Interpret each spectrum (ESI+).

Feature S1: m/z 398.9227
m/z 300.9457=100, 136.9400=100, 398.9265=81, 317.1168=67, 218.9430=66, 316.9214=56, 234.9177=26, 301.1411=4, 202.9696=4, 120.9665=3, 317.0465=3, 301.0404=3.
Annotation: Likely inorganic or metal-containing ion. Confidence 0.80. RT = 0.5 min

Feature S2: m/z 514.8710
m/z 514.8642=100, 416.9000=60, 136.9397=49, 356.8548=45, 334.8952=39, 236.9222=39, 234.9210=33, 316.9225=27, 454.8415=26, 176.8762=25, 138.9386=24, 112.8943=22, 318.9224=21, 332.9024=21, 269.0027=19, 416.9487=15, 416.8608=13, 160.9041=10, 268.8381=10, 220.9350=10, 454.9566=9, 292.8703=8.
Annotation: Likely inorganic or metal-containing ion. Confidence 0.65. RT = 0.5 min

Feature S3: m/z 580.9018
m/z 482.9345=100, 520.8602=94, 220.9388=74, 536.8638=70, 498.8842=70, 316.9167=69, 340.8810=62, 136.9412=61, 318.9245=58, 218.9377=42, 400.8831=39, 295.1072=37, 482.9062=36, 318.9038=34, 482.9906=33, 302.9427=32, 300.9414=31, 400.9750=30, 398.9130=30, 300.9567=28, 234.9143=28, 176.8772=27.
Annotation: Likely inorganic or metal-containing ion. Confidence 0.65. RT = 0.5 min

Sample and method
Sample metadata: run type: pooled QC
Project: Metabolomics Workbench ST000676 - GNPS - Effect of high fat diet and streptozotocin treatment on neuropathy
